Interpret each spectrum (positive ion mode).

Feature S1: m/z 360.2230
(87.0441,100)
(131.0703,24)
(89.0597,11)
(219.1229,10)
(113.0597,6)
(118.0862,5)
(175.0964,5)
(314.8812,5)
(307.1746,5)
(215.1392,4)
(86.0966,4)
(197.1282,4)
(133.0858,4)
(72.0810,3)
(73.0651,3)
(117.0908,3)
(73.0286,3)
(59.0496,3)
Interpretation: Tentative composition C14H34NO9+. Eluted at 1.9 min.
Fragment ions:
  307.1746 C14H27O7+ (2 H2O + NH3 lost)
  175.0964 C8H15O4+
  131.0703 C6H11O3+
  113.0597 C6H9O2+
  89.0597 C4H9O2+
  87.0441 C4H7O2+

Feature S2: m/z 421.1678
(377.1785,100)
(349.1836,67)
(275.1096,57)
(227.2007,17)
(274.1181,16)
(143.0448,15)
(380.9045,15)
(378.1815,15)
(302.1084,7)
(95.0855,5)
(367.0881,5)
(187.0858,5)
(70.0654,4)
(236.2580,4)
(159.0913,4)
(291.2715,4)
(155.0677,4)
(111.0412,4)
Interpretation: Neutral losses: CO2 to 377.1785, C6H10O4 to 275.1096. Small ions: 143.0448 C5H7N2O3+. Eluted at 1.9 min.

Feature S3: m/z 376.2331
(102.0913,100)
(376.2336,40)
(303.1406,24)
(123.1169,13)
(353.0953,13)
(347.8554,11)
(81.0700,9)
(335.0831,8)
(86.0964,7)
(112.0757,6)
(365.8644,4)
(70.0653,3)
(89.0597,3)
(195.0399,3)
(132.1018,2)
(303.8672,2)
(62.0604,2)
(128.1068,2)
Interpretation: Tentative composition C18H34NO7+. Eluted at 1.9 min.
Fragment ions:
  376.2336 precursor
  123.1169 C9H15+
  112.0757 C6H10NO+
  102.0913 C5H12NO+
  86.0964 C5H12N+
  81.0700 C6H9+

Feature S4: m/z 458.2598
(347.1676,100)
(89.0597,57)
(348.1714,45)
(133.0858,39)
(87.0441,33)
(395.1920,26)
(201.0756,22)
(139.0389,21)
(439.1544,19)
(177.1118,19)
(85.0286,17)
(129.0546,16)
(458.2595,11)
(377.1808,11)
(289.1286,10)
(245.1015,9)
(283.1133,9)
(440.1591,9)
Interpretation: Tentative composition C19H40NO11+. A better scan would help confirm this. Eluted at 1.9 min.
Fragment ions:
  458.2595 precursor
  395.1920 C17H31O10+ (C2H9NO lost)
  377.1808 C17H29O9+ (C2H11NO2 lost)
  245.1015 C11H17O6+
  201.0756 C9H13O5+
  177.1118 C8H17O4+
  139.0389 C7H7O3+
  129.0546 C6H9O3+
  89.0597 C4H9O2+
  87.0441 C4H7O2+
  85.0286 C4H5O2+

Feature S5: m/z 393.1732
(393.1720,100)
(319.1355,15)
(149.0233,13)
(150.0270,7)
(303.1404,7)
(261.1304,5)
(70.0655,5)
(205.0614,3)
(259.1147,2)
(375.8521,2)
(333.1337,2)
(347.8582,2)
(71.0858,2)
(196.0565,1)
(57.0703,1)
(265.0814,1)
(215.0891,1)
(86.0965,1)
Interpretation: Neutral losses: C5H8O4 to 261.1304. Small ions: 86.0965 C5H12N+, 71.0858 C5H11+, 70.0655 C4H8N+, 57.0703 C4H9+. Commonly read as 70.0655 (proline immonium), though other structures fit. Eluted at 2.0 min.

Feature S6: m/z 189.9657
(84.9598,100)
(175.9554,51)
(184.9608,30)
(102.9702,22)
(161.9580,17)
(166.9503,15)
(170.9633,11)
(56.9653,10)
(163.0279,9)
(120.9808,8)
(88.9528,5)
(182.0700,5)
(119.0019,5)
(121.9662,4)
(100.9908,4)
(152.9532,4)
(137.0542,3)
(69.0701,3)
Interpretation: Reads as inorganic or metal-containing ion. Eluted at 2.0 min.

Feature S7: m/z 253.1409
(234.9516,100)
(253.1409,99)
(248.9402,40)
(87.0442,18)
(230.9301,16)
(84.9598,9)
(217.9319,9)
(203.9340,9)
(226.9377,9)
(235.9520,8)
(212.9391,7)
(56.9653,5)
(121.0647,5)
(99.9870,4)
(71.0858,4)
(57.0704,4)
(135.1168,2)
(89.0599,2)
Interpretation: Tentative composition C12H22NaO4+. This spectrum alone may not be enough to confirm it. Eluted at 2.0 min.

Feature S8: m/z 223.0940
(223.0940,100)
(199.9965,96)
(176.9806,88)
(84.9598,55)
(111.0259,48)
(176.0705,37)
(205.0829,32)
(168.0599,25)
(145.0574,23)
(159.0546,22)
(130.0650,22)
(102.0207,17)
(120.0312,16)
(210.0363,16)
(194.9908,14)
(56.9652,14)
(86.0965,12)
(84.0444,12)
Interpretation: Neutral losses: H2O to 205.0829. Small ions: 130.0650 C9H8N+, 86.0965 C5H12N+, 84.0444 C4H6NO+. Commonly read as 130.0650 (indole methylene), though other structures fit. Eluted at 2.0 min.

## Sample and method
Source: Homo sapiens
MS platform: Q Exactive
Study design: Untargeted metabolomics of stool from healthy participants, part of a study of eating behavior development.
Method: C18 RP-UHPLC, Q Exactive, positive mode
Extract: ethanol-water (9:1)
Material: stool
Clinical group: healthy
Dataset: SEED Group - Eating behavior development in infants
Keywords: Metabolomics
Repository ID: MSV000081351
